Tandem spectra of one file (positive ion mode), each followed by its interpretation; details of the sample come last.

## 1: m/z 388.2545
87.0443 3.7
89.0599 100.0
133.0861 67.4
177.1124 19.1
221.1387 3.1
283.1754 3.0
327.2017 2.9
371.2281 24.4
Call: Neutral losses: NH3 to 371.2281. [M+NH4]+ of C16H34O9; best candidate, uncertain: Octaethylene glycol, OCCOCCOCCOCCOCCOCCOCCOCCO. Likely class: Organooxygen compounds. It comes off at 216 s.
Chance of each structure for C16H34O9 [M+NH4]+: Octaethylene glycol, OCCOCCOCCOCCOCCOCCOCCOCCO 60%; other 40%

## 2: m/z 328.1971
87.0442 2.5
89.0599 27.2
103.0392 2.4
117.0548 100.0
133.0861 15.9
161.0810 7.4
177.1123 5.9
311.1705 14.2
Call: Neutral losses: NH3 to 311.1705. Assigned ions: 117.0548 C5H9O3+, 89.0599 C4H9O2+. [M+NH4]+ of C13H26O8, probably COC(=O)COCCOCCOCCOCCOCCO. It comes off at 227 s.
Chance of each structure for C13H26O8 [M+NH4]+: COC(=O)COCCOCCOCCOCCOCCO 73%; other 27%

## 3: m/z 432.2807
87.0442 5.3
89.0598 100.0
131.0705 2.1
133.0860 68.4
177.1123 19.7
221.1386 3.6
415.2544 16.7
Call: Neutral losses: NH3 to 415.2544. Fragment formulas: 415.2544 C18H39O10+, 177.1123 C8H17O4+, 89.0598 C4H9O2+. [M+NH4]+ of C18H38O10, probably Nonaethylene glycol, OCCOCCOCCOCCOCCOCCOCCOCCOCCO. It comes off at 227 s.
Chance of each structure for C18H38O10 [M+NH4]+: Nonaethylene glycol, OCCOCCOCCOCCOCCOCCOCCOCCOCCO 72%; other 28%

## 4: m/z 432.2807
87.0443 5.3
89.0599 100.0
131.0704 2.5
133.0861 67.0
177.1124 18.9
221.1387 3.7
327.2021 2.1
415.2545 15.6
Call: Neutral losses: NH3 to 415.2545. [M+NH4]+ of C18H38O10, probably Nonaethylene glycol, OCCOCCOCCOCCOCCOCCOCCOCCOCCO. It comes off at 234 s.
Chance of each structure for C18H38O10 [M+NH4]+: Nonaethylene glycol, OCCOCCOCCOCCOCCOCCOCCOCCOCCO 72%; other 28%

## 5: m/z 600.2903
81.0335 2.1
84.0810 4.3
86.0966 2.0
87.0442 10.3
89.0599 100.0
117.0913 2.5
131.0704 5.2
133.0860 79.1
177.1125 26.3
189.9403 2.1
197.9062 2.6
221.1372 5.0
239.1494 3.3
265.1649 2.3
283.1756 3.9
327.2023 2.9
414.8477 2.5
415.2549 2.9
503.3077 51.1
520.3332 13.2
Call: Neutral losses: SO3 to 520.3332. [M+NH4]+ of C22H46O15S; best candidate, uncertain: O=S(=O)(O)OCCOCCOCCOCCOCCOCCOCCOCCOCCOCCOCCO. It comes off at 237 s.
Chance of each structure for C22H46O15S [M+NH4]+: O=S(=O)(O)OCCOCCOCCOCCOCCOCCOCCOCCOCCOCCOCCO 67%; other 33%

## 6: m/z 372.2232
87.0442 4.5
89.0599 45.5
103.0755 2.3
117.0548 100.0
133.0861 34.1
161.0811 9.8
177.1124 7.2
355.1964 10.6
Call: Neutral losses: NH3 to 355.1964. Fragments: 355.1964 C15H31O9+, 117.0548 C5H9O3+, 89.0599 C4H9O2+. [M+NH4]+ of C15H30O9, probably COC(=O)COCCOCCOCCOCCOCCOCCO. It comes off at 248 s.
Chance of each structure for C15H30O9 [M+NH4]+: COC(=O)COCCOCCOCCOCCOCCOCCO 73%; O=C(O)CCOCCOCCOCCOCCOCCOCCO 5%; other 22%

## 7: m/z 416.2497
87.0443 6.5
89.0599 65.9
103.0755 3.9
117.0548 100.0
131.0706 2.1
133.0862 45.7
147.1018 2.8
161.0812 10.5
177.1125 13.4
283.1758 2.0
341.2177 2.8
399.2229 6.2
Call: [M+NH4]+ of C17H34O10; a weak lead is COC(=O)COCCOCCOCCOCCOCCOCCOCCO or something close to it. It comes off at 264 s.
Chance of each structure for C17H34O10 [M+NH4]+: COC(=O)COCCOCCOCCOCCOCCOCCOCCO 38%; other 62%

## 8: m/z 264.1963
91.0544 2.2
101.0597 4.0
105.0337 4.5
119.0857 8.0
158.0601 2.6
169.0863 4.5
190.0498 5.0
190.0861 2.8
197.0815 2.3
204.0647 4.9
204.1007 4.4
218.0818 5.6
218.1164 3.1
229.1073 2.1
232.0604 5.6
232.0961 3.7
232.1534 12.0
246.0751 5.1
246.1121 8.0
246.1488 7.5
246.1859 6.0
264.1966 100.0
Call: Neutral losses: H2O to 246.1859. Ion formula probably C16H26NO2+. It comes off at 282 s.

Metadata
Source given for the study: environmental samples
Acquired on: Q Exactive
Preparation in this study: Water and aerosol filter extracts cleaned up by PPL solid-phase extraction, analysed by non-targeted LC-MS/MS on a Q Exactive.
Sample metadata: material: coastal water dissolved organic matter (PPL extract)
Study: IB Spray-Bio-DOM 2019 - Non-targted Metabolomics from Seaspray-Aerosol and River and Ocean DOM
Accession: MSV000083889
